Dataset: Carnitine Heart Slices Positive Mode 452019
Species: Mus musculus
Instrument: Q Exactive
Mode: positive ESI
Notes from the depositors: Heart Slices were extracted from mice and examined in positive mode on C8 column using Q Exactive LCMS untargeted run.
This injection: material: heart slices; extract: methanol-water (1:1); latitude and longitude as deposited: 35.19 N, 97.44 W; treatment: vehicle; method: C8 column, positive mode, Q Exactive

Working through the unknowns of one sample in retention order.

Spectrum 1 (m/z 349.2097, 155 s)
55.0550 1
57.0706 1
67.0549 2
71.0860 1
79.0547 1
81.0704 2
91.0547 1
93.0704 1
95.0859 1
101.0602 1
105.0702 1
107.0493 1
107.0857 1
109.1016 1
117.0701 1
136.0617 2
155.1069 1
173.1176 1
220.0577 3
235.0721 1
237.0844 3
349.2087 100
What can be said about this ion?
Tentative composition C17H30N2NaO4+. Another ion of the same compound would help confirm this. Estimated probability 0.87.

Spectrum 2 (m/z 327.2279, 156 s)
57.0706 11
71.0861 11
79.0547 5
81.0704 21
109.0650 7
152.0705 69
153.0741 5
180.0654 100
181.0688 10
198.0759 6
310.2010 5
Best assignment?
C17H31N2O4+; most likely C17H27NO4 as [M+NH4]+. No structure assigned. Estimated probability 0.84.

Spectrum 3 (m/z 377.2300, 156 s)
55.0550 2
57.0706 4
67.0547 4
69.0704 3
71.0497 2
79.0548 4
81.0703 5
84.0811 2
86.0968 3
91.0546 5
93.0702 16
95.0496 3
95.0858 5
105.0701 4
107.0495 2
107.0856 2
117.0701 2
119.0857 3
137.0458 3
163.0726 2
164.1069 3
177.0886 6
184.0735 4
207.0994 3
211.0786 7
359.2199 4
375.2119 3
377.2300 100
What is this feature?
Mass differences fit H2O to 359.2199. By mass alone: 93.0702 C7H9+, 91.0546 C7H7+, 81.0703 C6H9+. Possible markers: 91.0546 (benzyl or tropylium).

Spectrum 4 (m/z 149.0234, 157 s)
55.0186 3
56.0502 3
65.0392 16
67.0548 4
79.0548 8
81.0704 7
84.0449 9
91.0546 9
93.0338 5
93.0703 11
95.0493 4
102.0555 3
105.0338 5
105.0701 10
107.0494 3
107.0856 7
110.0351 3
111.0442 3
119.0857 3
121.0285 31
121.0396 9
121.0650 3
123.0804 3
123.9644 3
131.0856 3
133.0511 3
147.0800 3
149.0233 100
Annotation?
Peaks explained: 121.0285 C7H5O2+, 65.0392 C5H5+. Tentative composition C8H5O3+.

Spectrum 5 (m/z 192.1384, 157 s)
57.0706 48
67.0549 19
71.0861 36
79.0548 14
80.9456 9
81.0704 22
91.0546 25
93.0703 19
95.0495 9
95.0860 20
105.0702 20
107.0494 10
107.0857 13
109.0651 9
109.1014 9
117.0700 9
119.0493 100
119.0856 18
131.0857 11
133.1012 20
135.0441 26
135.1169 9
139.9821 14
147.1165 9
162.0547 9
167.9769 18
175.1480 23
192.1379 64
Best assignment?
Assigned ions: 119.0493 C8H7O+, 71.0861 C5H11+, 57.0706 C4H9+. Tentative composition C12H18NO+. Estimated probability 0.84.

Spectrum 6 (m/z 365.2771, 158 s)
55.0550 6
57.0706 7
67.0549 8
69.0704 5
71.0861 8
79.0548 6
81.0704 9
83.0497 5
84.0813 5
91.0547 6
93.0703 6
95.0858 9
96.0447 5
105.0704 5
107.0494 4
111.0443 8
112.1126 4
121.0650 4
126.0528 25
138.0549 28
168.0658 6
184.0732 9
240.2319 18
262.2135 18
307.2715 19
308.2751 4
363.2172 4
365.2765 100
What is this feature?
By mass alone: 111.0443 C6H7O2+, 95.0858 C7H11+, 81.0704 C6H9+.

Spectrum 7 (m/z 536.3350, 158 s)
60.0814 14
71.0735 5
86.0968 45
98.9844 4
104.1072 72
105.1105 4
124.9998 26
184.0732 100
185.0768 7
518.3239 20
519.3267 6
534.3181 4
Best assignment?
Peaks explained: 184.0732 C5H15NO4P+, 104.1072 C5H14NO+. C26H51NO8P+; most likely C26H50NO8P as [M+H]+. No structure assigned. Class: Glycerophospholipids. Estimated probability 0.98.

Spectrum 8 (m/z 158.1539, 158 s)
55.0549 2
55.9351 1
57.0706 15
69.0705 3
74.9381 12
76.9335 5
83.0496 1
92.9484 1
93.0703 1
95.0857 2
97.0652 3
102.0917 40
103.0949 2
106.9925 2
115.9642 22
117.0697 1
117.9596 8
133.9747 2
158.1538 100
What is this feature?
C9H20NO+; most likely C9H19NO as [M+H]+. No structure assigned. Estimated probability 0.85.
